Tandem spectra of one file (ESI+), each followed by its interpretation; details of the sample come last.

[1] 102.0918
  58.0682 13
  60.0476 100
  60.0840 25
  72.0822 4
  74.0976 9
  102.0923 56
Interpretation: Best ion formula, uncertain: C5H12NO+. Retention 221 s.

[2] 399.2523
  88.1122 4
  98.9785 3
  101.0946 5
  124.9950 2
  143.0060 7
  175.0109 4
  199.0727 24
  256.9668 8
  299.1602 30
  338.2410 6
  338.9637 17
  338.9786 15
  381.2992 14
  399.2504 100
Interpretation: Composition C18H40O7P+; not identified further. This scan alone may not settle the call. Retention 222 s.

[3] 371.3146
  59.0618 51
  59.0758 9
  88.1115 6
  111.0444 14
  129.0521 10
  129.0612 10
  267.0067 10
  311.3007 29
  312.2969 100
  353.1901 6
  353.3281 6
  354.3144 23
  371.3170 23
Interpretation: Best ion formula, uncertain: C22H43O4+. The call may need more than this one scan. Retention 224 s.

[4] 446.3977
  88.1135 3
  147.0292 6
  164.0813 7
  165.0915 29 C10H13O2+
  166.1008 16
  177.1285 12 C12H17O+
  205.1160 7
  365.3231 11 C27H41+ (C2H11NO2 lost)
  383.3341 22
  401.3402 100 C27H45O2+ (C2H7N lost)
  418.1471 17
  428.3587 48
  431.2644 10
Interpretation: Best ion formula, uncertain: C29H52NO2+. This scan alone may not settle the call. Confidence 0.67. Retention 224 s.

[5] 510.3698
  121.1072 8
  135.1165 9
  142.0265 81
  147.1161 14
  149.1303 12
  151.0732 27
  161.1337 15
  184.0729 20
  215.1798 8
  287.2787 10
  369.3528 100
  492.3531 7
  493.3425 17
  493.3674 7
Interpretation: Mass differences fit NH3 to 493.3425, C2H8NO4P to 369.3528. Low-mass fragments fit 161.1337 C12H17+, 135.1165 C10H15+. Formula: undetermined. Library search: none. Retention 225 s.

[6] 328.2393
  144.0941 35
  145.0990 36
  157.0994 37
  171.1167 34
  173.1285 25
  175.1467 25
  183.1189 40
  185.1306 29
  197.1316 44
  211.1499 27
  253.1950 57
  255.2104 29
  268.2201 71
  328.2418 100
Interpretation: Mass differences fit C2H4O2 to 268.2201. Low-mass fragments fit 171.1167 C13H15+. Formula: undetermined. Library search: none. Retention 226 s.

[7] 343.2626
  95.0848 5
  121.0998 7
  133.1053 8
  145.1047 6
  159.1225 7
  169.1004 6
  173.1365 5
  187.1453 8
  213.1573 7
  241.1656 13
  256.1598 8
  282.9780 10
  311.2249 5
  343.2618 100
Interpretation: Best ion formula, uncertain: C23H35O2+. This scan alone may not settle the call. Retention 227 s.

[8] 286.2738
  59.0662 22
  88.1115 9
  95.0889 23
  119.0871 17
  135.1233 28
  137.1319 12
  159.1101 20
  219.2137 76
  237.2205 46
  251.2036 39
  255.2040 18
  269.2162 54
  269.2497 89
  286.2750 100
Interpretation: Composition C17H36NO2+; not identified further. Some main peaks are unassigned, so the spectrum may be mixed. Retention 229 s.

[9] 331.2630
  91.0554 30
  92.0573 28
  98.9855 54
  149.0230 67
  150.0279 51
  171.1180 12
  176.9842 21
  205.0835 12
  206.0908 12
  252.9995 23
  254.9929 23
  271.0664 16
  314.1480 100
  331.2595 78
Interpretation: Low-mass fragments fit 171.1180 C13H15+, 91.0554 C7H7+. Formula: undetermined. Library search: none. Retention 229 s.

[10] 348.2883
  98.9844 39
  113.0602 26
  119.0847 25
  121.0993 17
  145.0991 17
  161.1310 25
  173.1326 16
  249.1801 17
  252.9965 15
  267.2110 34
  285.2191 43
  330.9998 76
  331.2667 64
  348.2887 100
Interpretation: Best ion formula, uncertain: C22H38NO2+. Retention 229 s.

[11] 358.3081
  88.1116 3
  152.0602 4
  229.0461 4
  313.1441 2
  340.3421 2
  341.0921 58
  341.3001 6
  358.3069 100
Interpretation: Composition C22H41NNaO+; not identified further. This ion alone may not settle the call. Retention 232 s.

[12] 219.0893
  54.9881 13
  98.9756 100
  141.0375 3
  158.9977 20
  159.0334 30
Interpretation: Reads as metal adduct ion. Confidence 0.71. Retention 234 s.

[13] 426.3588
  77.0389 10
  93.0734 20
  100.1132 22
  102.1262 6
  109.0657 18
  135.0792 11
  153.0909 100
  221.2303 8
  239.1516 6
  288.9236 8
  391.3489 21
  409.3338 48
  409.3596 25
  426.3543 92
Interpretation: Mass differences fit NH3 to 409.3338. Candidate ion formulas, none certain: C25H48NO4+, score 0.88. Assuming C25H48NO4+: assigned ions: 409.3338 C25H45O4+, 153.0909 C9H13O2+, 109.0657 C7H9O+, 77.0389 C6H5+. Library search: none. Retention 235 s.

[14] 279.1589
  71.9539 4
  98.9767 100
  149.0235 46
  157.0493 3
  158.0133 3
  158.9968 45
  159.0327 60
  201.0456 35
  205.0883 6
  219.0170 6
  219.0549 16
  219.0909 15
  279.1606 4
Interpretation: Likely calcium adduct ion: CaC10H27N2O4+. Confidence 0.73. Retention 237 s.

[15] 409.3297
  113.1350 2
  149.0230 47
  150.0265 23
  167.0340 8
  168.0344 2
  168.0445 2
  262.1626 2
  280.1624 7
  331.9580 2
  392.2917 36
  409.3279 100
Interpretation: Best ion formula, uncertain: C23H46NaO4+. This ion alone may not settle the call. Retention 237 s.

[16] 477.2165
  117.0091 5
  147.0217 12 C5H8O3P+
  165.0253 17
  165.0379 4
  183.0438 42 C12H7O2+
  229.0037 51
  379.1058 19 C15H25O7P2+ (C7H14 lost)
  379.1133 16
  417.1613 20 C19H31O6P2+ (C3H8O lost)
  435.1702 100 C19H33O7P2+ (C3H6 lost)
  477.2161 98 C22H39O7P2+ precursor
Interpretation: Best ion formula, uncertain: C22H39O7P2+. Class: Benzene and substituted derivatives. Confidence 0.74. Retention 237 s.

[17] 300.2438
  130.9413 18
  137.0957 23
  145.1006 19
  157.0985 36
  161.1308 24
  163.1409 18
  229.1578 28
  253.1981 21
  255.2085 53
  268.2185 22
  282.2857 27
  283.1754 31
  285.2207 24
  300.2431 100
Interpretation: Best ion formula, uncertain: C19H30N3+. Retention 239 s.

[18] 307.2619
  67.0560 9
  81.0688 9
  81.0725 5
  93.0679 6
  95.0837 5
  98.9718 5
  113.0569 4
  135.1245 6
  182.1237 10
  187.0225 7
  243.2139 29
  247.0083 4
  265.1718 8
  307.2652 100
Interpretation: Composition C20H35O2+; not identified further. This scan alone may not settle the call. Retention 239 s.

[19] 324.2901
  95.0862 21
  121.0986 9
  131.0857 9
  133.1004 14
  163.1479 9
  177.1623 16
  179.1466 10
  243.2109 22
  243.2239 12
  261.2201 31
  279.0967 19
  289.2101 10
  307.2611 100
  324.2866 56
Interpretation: Low-mass fragments fit 163.1479 C12H19+, 95.0862 C7H11+. Formula: undetermined. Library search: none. Retention 240 s.

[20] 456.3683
  109.0988 4
  151.1135 6
  175.1469 8
  179.1765 4
  289.2798 5
  315.3045 32 C23H39+
  333.3134 39 C23H41O+
  343.3033 11
  351.3288 47
  361.2877 4
  361.3114 16 C24H41O2+ (C2H9NO3 lost)
  421.3198 4
  439.3412 100 C26H47O5+ (NH3 lost)
  456.3655 67 C26H50NO5+ precursor
Interpretation: Best ion formula, uncertain: C26H50NO5+. The call may need more than this one scan. Confidence 0.65. Retention 240 s.

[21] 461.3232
  107.0949 6
  147.1253 3
  365.3243 4
  383.3296 1 C25H44NaO+ (CH2O4 lost)
  415.3744 3
  416.2047 1
  417.3364 17 C25H46NaO3+ (CO2 lost)
  461.3227 100 C26H46NaO5+ precursor
Interpretation: Likely formula C26H46O5 ([M+Na]+, ion C26H46NaO5+). This ion alone may not settle the call. Confidence 0.86. Retention 240 s.

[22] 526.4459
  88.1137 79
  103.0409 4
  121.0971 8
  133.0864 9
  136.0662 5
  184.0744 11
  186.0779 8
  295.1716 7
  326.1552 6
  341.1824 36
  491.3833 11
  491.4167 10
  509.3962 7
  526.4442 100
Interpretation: Low-mass fragments fit 133.0864 C6H13O3+, 121.0971 C4H13N2O2+. Formula: undetermined. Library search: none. Retention 241 s.

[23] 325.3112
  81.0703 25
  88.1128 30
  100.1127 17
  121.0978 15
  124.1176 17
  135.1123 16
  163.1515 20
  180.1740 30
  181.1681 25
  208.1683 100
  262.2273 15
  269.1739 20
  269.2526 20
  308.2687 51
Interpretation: Best ion formula, uncertain: C21H41O2+. This scan alone may not settle the call. Retention 241 s.

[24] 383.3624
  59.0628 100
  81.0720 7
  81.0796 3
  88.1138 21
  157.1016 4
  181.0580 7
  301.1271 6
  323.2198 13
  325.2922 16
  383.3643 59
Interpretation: Best ion formula, uncertain: C23H47N2O2+. This ion alone may not settle the call. Retention 242 s.

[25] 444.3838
  132.1323 3
  145.0837 2
  164.1039 4
  173.1340 2
  324.2296 3
  339.2877 2
  399.2607 5
  399.3264 3 C27H43O2+ (C2H7N lost)
  409.3360 3
  426.3738 32 C29H48NO+ (H2O lost)
  427.3124 3
  427.3284 4
  427.3607 7
  444.3868 100 C29H50NO2+ precursor
Interpretation: Best ion formula, uncertain: C29H50NO2+. Confidence 0.86. Retention 242 s.

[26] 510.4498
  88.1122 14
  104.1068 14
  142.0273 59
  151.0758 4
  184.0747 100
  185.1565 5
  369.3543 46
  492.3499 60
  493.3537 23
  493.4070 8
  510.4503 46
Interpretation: Low-mass fragments fit 104.1068 C5H14NO+, 88.1122 C5H14N+. Formula: undetermined. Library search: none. Retention 243 s.

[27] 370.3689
  311.2945 87 C20H39O2+ (C3H9N lost)
  353.3447 14
  370.3697 100 C23H48NO2+ precursor
Interpretation: Best ion formula, uncertain: C23H48NO2+. This scan alone may not settle the call. Confidence 0.76. Retention 244 s.

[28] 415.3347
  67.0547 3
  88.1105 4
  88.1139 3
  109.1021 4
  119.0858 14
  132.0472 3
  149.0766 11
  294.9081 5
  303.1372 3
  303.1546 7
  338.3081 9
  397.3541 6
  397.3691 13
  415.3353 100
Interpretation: Low-mass fragments fit 119.0858 C9H11+, 109.1021 C8H13+, 67.0547 C5H7+. Formula: undetermined. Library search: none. Retention 245 s.

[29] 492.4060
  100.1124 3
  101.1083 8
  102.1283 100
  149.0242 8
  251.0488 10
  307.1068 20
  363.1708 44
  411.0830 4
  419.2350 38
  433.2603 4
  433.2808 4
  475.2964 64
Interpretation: Low-mass fragments fit 102.1283 C6H16N+, 101.1083 C5H13N2+. Formula: undetermined. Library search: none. Retention 245 s.

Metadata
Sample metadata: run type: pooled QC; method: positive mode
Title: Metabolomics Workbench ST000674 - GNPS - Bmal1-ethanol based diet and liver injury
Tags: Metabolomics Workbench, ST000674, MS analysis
